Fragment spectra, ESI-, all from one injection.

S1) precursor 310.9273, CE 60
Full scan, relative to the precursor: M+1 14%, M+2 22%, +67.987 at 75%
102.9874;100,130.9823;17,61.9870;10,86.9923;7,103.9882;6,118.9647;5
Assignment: Reads as inorganic or metal-containing ion. tR 64 s.

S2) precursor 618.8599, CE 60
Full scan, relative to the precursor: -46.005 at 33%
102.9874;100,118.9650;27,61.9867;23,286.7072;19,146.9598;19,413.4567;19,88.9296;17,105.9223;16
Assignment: Reads as inorganic or metal-containing ion. tR 61 s.

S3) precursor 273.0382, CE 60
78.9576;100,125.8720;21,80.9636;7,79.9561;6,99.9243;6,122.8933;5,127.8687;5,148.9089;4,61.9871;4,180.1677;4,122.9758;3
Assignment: Ion C7H14O9P-, likely [M-H]- of C7H15O9P; structure open. The spectrum may be mixed. tR 76 s.

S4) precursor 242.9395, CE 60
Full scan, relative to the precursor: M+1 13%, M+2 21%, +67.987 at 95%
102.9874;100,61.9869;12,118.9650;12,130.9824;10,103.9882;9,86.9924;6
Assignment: Reads as inorganic or metal-containing ion. tR 66 s.

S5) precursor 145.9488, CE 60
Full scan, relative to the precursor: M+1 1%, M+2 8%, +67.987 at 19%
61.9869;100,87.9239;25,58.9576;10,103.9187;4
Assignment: Reads as inorganic or metal-containing ion. tR 70 s.

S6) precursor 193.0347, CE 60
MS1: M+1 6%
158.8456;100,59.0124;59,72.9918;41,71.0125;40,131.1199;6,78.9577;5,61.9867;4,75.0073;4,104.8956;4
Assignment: Ion C6H9O7-, likely [M-H]- of C6H10O7; structure open. tR 74 s.

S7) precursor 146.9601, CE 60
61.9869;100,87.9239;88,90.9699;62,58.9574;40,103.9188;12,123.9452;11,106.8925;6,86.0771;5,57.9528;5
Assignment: Reads as inorganic or metal-containing ion. tR 60 s.

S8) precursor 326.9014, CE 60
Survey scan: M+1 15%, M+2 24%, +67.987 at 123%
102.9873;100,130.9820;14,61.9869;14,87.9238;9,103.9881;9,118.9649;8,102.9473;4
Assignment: Reads as inorganic or metal-containing ion. tR 66 s.

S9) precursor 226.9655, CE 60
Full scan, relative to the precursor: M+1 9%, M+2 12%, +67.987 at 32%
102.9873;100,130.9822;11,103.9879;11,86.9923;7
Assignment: Reads as inorganic or metal-containing ion. tR 64 s.

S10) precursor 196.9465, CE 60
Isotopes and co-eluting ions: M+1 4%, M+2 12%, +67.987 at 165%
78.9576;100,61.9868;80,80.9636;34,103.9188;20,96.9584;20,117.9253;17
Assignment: Reads as inorganic or metal-containing ion. A better scan would help confirm this. tR 70 s.

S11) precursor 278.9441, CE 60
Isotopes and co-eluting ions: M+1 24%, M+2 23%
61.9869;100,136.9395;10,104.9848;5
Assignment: Reads as inorganic or metal-containing ion. tR 59 s.

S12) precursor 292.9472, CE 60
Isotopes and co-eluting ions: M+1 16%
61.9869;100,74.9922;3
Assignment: Reads as inorganic or metal-containing ion. tR 61 s.

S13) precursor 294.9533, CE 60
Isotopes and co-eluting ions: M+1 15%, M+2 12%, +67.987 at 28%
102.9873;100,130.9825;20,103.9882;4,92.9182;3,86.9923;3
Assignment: Reads as inorganic or metal-containing ion. tR 64 s.

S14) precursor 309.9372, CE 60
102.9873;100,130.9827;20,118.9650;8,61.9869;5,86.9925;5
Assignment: Reads as inorganic or metal-containing ion. tR 63 s.

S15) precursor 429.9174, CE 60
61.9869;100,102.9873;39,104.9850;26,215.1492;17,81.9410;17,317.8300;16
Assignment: Reads as inorganic or metal-containing ion. tR 64 s.

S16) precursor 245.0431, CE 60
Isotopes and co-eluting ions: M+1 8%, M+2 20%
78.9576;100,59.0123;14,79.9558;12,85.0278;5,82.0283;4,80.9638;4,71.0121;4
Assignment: Reads as inorganic or metal-containing ion. tR 77 s.

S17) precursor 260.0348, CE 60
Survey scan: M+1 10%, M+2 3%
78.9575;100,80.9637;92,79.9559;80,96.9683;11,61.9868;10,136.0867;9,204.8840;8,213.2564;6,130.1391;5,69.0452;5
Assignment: Reads as inorganic or metal-containing ion. tR 72 s.

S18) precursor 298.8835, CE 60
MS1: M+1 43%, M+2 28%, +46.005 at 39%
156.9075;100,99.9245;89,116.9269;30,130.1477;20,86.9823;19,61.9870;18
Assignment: Reads as inorganic or metal-containing ion. tR 61 s.

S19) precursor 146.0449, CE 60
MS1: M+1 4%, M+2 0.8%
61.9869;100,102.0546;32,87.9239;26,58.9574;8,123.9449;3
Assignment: Best ion formula, uncertain: C5H8NO4-. tR 72 s.

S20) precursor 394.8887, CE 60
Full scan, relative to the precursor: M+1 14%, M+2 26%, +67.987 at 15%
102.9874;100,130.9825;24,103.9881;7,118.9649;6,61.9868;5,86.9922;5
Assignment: Reads as inorganic or metal-containing ion. tR 66 s.

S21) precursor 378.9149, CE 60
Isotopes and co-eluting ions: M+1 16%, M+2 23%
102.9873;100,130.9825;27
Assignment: Reads as inorganic or metal-containing ion. tR 66 s.

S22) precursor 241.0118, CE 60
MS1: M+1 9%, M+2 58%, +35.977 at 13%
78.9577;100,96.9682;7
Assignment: Reads as inorganic or metal-containing ion. tR 74 s.

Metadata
Sample origin: Rattus norvegicus
Acquired on: Thermo Q Exactive Orbitrap
Material: feces
Health: CCl4-induced liver fibrosis
Treatment: normal saline (CCl4 model control)
Time: 2 weeks
Run details: sample source: normal saline; chromatography: Reversed phase; ACQUITY UPLC HSS T3 (100 x 2.1mm, 1.8um)
Title: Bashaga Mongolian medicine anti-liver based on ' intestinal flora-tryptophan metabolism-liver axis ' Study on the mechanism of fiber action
